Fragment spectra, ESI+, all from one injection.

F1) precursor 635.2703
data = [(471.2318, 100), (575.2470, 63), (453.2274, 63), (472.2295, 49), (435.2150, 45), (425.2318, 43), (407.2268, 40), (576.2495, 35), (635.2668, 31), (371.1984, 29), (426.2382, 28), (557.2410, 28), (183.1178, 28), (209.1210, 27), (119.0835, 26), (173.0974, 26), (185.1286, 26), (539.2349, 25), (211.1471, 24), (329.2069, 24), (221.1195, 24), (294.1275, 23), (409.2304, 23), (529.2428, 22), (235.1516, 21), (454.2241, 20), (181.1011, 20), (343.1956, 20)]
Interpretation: Precursor loses C2H4O2 to 575.2470. It comes off at 3.5 min.

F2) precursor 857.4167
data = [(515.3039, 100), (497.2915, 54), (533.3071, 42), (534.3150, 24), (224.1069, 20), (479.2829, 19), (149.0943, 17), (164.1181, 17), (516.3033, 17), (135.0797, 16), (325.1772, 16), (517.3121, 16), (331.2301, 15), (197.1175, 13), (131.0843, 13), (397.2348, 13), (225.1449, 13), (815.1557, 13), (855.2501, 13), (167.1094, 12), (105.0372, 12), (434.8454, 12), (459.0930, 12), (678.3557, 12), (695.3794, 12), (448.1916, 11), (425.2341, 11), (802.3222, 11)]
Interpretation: Ion formula probably C42H65O18+. (p = 0.83). It comes off at 3.5 min.
Assigned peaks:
  m/z 131.0843 C10H11+
  m/z 135.0797 C9H11O+
  m/z 197.1175 C11H17O3+
  m/z 325.1772 C21H25O3+
  m/z 397.2348 C25H33O4+
  m/z 459.0930 C22H19O11+
  m/z 517.3121 C30H45O7+
  m/z 533.3071 C30H45O8+

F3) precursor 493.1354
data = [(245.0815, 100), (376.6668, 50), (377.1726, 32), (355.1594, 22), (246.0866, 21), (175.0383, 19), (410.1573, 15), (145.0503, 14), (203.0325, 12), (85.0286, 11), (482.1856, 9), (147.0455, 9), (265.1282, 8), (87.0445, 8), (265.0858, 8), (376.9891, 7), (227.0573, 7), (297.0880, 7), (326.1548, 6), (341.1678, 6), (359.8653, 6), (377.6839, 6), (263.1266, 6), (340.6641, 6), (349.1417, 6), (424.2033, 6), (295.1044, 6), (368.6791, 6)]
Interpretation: Ion formula probably C23H25O12+. (p = 0.54). It comes off at 3.6 min.
Assigned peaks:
  m/z 85.0286 C4H5O2+
  m/z 87.0445 C4H7O2+
  m/z 145.0503 C6H9O4+
  m/z 175.0383 C10H7O3+
  m/z 203.0325 C11H7O4+
  m/z 245.0815 C14H13O4+
  m/z 263.1266 C15H19O4+
  m/z 265.0858 C17H13O3+
  m/z 295.1044 C11H19O9+
  m/z 297.0880 C21H13O2+

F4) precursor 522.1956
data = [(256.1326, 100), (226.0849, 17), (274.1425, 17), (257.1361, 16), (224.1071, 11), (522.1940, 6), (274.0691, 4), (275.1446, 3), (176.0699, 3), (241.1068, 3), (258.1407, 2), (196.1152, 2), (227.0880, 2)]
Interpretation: Ion formula probably C25H32NO11+. (p = 0.79). It comes off at 3.7 min.
Assigned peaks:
  m/z 224.1071 C15H14NO+
  m/z 226.0849 C14H12NO2+
  m/z 256.1326 C16H18NO2+
  m/z 274.1425 C16H20NO3+
  m/z 522.1940 C25H32NO11+ (precursor)

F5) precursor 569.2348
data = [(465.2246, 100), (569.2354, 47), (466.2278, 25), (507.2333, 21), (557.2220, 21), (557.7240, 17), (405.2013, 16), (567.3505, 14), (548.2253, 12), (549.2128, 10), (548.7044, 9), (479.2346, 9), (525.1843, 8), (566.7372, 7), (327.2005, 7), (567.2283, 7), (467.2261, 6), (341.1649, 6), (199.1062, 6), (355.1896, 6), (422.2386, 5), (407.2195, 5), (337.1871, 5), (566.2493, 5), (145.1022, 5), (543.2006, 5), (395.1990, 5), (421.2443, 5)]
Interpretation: Ion formula probably C29H38NaO10+. (p = 0.57). It comes off at 3.7 min.
Assigned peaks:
  m/z 145.1022 C11H13+
  m/z 327.2005 C14H31O8+
  m/z 337.1871 C15H29O8+
  m/z 405.2013 C24H30NaO4+
  m/z 507.2333 C28H36NaO7+
  m/z 569.2354 C29H38NaO10+ (precursor)

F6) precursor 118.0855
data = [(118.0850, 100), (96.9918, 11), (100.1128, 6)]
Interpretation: Ion formula probably C5H12NO2+. It comes off at 3.4 min.

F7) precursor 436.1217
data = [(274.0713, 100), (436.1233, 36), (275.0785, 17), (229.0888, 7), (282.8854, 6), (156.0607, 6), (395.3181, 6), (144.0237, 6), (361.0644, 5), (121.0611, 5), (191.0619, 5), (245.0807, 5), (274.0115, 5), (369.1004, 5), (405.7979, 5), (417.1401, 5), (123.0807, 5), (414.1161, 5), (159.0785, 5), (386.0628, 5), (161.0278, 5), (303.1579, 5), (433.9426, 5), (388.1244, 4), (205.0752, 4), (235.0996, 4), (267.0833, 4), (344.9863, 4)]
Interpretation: The ion is C20H22NO10+. A better scan would help confirm this. (p = 0.90). It comes off at 3.5 min.
Assigned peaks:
  m/z 123.0807 C8H11O+
  m/z 245.0807 C14H13O4+
  m/z 274.0713 C14H12NO5+
  m/z 436.1233 C20H22NO10+ (precursor)

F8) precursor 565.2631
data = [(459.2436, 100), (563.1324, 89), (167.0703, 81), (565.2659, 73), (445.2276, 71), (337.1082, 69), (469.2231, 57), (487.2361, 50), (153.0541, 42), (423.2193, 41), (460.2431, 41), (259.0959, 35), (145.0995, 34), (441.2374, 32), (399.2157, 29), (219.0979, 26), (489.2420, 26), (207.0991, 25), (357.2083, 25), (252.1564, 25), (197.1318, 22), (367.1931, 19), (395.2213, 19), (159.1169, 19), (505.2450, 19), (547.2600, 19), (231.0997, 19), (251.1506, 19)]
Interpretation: Ion formula probably C29H41O11+. (p = 0.51). It comes off at 3.5 min.
Assigned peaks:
  m/z 153.0541 C8H9O3+
  m/z 159.1169 C12H15+
  m/z 167.0703 C9H11O3+
  m/z 197.1318 C15H17+
  m/z 231.0997 C14H15O3+
  m/z 251.1506 C11H23O6+
  m/z 259.0959 C15H15O4+
  m/z 395.2213 C25H31O4+
  m/z 399.2157 C24H31O5+
  m/z 469.2231 C27H33O7+
  m/z 487.2361 C27H35O8+
  m/z 505.2450 C27H37O9+
  m/z 565.2659 C29H41O11+ (precursor)

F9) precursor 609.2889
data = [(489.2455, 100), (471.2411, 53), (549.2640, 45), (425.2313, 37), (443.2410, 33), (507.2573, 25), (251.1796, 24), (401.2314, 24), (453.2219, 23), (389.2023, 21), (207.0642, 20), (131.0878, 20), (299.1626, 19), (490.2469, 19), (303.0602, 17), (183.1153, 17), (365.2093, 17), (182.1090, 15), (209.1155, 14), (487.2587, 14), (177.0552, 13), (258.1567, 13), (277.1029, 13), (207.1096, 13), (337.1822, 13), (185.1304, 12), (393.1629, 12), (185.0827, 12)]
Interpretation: Ion formula probably C31H45O12+. A better scan would help confirm this. (p = 0.78). It comes off at 3.3 min.
Assigned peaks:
  m/z 177.0552 C10H9O3+
  m/z 183.1153 C14H15+
  m/z 207.0642 C11H11O4+
  m/z 209.1155 C12H17O3+
  m/z 251.1796 C19H23+
  m/z 277.1029 C22H13+
  m/z 299.1626 C19H23O3+
  m/z 365.2093 C24H29O3+
  m/z 389.2023 C15H33O11+
  m/z 401.2314 C24H33O5+
  m/z 425.2313 C26H33O5+
  m/z 443.2410 C26H35O6+
  m/z 489.2455 C27H37O8+
  m/z 507.2573 C27H39O9+
  m/z 549.2640 C29H41O10+

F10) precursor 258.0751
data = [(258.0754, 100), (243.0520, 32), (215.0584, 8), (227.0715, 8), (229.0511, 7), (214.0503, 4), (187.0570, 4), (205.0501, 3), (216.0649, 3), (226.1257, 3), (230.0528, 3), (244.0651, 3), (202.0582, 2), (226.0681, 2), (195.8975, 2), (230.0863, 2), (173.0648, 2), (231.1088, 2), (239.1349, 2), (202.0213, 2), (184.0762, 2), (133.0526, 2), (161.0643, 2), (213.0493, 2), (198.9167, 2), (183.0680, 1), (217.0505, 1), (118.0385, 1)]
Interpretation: Ion formula probably C14H12NO4+. A better scan would help confirm this. (p = 0.80). It comes off at 3.7 min.
Assigned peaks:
  m/z 184.0762 C12H10NO+
  m/z 205.0501 C11H9O4+
  m/z 214.0503 C12H8NO3+
  m/z 216.0649 C12H10NO3+
  m/z 217.0505 C12H9O4+
  m/z 229.0511 C13H9O4+
  m/z 258.0754 C14H12NO4+ (precursor)

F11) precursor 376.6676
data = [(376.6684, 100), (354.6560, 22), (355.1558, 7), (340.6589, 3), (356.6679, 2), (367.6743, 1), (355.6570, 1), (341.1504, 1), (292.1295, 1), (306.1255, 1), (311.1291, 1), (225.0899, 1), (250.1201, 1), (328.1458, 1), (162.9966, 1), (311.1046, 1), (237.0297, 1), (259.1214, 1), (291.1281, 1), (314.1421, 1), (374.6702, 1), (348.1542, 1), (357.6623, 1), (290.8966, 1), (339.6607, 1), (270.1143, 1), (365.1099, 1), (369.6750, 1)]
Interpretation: Likely inorganic or metal-containing ion. (p = 0.80). It comes off at 3.6 min.

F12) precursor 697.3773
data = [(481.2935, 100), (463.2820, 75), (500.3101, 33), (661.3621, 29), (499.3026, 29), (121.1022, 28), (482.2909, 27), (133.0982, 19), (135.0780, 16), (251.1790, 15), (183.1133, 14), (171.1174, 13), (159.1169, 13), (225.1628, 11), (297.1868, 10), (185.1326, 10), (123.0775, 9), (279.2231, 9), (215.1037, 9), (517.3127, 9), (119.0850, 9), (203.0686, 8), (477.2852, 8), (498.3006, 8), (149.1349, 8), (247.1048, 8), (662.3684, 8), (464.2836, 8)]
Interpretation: The ion is C36H57O13+. A better scan would help confirm this. Much of the strong signal is not assigned to this ion. It comes off at 3.5 min.

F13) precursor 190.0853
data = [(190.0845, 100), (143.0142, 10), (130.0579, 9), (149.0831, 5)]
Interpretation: Ion formula probably C11H12NO2+. A better scan would help confirm this. It comes off at 3.6 min.

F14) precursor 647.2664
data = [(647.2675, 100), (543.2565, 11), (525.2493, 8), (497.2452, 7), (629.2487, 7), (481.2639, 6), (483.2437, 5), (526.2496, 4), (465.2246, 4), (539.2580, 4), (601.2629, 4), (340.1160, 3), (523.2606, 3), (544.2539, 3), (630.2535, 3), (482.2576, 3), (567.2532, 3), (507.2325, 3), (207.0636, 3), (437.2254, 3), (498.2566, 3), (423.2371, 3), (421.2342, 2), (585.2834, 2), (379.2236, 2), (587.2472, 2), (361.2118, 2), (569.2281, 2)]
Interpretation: Ion formula probably C31H44NaO13+. (p = 0.73). It comes off at 3.5 min.
Assigned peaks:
  m/z 361.2118 C23H30NaO2+
  m/z 437.2254 C25H34NaO5+
  m/z 539.2580 C29H40NaO8+
  m/z 567.2532 C30H40NaO9+
  m/z 601.2629 C30H42NaO11+
  m/z 647.2675 C31H44NaO13+ (precursor)

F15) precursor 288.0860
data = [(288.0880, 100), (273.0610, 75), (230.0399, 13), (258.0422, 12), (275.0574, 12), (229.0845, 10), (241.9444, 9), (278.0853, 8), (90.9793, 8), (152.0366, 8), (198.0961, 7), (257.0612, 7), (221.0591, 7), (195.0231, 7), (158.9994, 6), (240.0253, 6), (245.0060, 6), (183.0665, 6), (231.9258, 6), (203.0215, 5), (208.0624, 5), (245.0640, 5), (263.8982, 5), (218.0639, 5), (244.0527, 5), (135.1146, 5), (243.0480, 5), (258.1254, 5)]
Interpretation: Likely formula C15H13NO5 ([M+H]+, ion C15H14NO5+). Likely class: Quinolines and derivatives. (p = 0.72). It comes off at 3.6 min.
Candidates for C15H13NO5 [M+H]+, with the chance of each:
  Citrusinine II, COc1c(O)cc(O)c2c(=O)c3cccc(O)c3n(C)c12, p=0.13
  Grandisine III, COc1c(O)ccc2c(=O)c3c(O)cc(O)cc3n(C)c12, p=0.05
  none of these, p=0.82
Assigned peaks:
  m/z 183.0665 C9H11O4+
  m/z 229.0845 C14H13O3+
  m/z 288.0880 C15H14NO5+ (precursor)

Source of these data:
Organism: Citrus sinensis
Mass spectrometer: maXis 4G
Preparation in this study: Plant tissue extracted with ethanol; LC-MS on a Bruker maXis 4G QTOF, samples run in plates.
Material: Roots
Health: Sick
Hlb disease rating: 5
Strain: Valencia
Genotype: rootstock: Swingle
Dataset: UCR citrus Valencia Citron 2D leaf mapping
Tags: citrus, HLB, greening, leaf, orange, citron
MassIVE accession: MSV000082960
